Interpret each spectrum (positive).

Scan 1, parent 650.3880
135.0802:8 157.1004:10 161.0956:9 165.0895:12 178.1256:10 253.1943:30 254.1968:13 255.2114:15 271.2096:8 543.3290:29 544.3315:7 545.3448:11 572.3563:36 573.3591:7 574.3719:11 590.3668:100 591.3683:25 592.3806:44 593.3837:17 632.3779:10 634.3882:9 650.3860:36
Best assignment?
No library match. No confident formula. Mass differences fit C2H4O2 to 590.3668. Retention time: 188 s.

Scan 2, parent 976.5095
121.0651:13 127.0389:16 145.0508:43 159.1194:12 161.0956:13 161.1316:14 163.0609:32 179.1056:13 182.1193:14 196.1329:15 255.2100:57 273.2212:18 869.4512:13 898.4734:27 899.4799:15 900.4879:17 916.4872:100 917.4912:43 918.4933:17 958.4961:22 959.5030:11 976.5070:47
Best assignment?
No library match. No confident formula. Mass differences fit C2H4O2 to 916.4872, C6H6 to 898.4734. Retention time: 190 s.

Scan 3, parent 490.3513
145.0479:11 161.1326:15[C12H17+] 163.0620:16[C6H11O5+] 255.2087:23 273.2205:37[C19H29O+] 274.2216:14 383.2934:32[C26H39O2+] 384.2984:12 391.1832:9 396.3279:8[C27H42NO+ (C2H6O4 lost)] 412.3200:22 413.3226:7 414.3373:20[C27H44NO2+ (C2H4O3 lost)] 430.3303:100[C27H44NO3+ (C2H4O2 lost)] 431.3331:36 452.7311:7 461.7407:14 462.7371:8 472.3419:21[C29H46NO4+ (H2O lost)] 473.3443:7 474.3563:9 490.3518:84[C29H48NO5+ (precursor)]
Identity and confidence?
C29H48NO5+; most likely C29H47NO5 as [M+H]+. No structure assigned. Confidence 0.89. Retention time: 191 s.
Possible structures for C29H47NO5 [M+H]+ (probability): CC(=O)OC1CC(CO)CNC12OC1CC3C4CCC5CC(O)CCC5(C)C4CCC3(C)C1C2C (in silico) (0.15); CC(=O)OC1CCC2(C)C(CCC3C2CCC2(C)C3CC3OC4(NCC(CO)CC4O)C(C)C32)C1 (in silico) (0.03); not listed (0.82)

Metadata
Organism: Solanum lycopersicum
MS platform: maXis
Preparation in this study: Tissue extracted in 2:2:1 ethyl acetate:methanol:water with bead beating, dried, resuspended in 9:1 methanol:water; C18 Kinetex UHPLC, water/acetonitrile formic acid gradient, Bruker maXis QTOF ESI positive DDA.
Run details: material: flower; method: maXis QTOF, C18, positive mode
Dataset: 3D Nightshade MaXis
